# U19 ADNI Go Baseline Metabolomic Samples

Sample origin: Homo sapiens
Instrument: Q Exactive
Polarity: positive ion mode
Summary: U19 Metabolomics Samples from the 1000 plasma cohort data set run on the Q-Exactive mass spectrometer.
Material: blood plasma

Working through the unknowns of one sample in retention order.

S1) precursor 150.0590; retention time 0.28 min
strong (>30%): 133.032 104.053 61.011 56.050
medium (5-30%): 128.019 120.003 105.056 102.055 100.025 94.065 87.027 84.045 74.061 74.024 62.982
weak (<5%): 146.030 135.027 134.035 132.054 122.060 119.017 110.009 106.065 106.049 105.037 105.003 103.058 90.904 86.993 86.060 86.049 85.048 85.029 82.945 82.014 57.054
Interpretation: Precursor loses NH3 to 133.032, CH2O2 to 104.053, CH4S to 102.055. Low-mass fragments fit 102.055 C4H8NO2+.

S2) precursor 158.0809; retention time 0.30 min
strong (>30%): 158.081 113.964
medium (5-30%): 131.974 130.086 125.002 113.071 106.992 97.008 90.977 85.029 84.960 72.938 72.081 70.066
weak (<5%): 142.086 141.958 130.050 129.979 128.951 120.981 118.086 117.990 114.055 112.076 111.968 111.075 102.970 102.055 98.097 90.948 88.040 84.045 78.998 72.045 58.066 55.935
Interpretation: Best ion formula, uncertain: C7H12NO3+.

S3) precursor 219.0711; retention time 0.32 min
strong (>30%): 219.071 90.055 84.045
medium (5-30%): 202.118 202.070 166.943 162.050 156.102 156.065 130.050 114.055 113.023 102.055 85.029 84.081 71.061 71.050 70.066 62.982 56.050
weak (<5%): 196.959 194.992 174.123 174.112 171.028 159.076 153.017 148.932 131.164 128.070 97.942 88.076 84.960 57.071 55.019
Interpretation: Low-mass fragments fit 90.055 C3H8NO2+.

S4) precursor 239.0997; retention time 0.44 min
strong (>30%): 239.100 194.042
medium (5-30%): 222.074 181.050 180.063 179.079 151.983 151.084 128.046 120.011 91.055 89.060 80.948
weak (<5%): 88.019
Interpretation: Ion C9H16N2NaO4+, likely [M+Na]+ of C9H16N2O4; structure open. Confidence 0.82.
Peak assignments: 89.060 = C4H9O2+ loss of C5H7N2NaO2 | 91.055 = C7H7+ loss of C2H9N2NaO4 | 151.084 = C6H12N2NaO+ loss of C3H4O3 | 179.079 = C7H12N2NaO2+ loss of C2H4O2 | 180.063 = C7H11NNaO3+ loss of C2H5NO | 194.042 = C7H9NNaO4+ loss of C2H7N | 222.074 = C9H13NNaO4+ loss of NH3 | 239.100 = precursor

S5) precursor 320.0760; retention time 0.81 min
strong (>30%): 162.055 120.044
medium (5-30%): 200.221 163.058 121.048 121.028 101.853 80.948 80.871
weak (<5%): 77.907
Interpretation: Best ion formula, uncertain: C15H14NO7+. Confidence 0.74.
Peak assignments: 120.044 = C7H6NO+ | 121.028 = C7H5O2+ loss of C8H9NO5 | 162.055 = C9H8NO2+ loss of C6H6O5

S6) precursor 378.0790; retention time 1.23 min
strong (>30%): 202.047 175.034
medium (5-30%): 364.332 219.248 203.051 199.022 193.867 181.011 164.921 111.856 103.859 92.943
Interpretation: Best ion formula, uncertain: C15H17NNaO9+. Confidence 0.61.
Peak assignments: 181.011 = C6H6NaO5+ loss of C9H11NO4 | 199.022 = C6H8NaO6+ loss of C9H9NO3 | 202.047 = C9H9NNaO3+ loss of C6H8O6

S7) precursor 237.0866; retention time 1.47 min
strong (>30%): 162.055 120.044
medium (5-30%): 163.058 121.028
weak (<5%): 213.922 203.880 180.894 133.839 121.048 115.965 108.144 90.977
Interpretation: Likely 2-[(4-acetamidobenzoyl)amino]acetic acid, CC(=O)Nc1ccc(C(=O)NCC(=O)O)cc1 (C11H12N2O4, [M+H]+). Class: Benzene and substituted derivatives. Confidence 0.71.
Peak assignments: 120.044 = C7H6NO+ loss of C4H7NO3 | 121.028 = C7H5O2+ loss of C4H8N2O2 | 162.055 = C9H8NO2+ from *C(=O)c1ccc(NC(C)=O)cc1
Ranked candidates for C11H12N2O4 [M+H]+: 2-[(4-acetamidobenzoyl)amino]acetic acid, CC(=O)Nc1ccc(C(=O)NCC(=O)O)cc1 71% | none of these 29%

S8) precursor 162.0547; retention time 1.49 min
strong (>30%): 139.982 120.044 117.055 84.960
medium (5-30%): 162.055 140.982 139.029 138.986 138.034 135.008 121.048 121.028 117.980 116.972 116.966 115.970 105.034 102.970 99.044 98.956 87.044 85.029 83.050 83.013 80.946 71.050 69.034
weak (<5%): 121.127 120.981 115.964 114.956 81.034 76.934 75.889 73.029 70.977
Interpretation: The ion is C9H8NO2+. May be an in-source fragment. Much of the strong signal is not assigned to this ion.
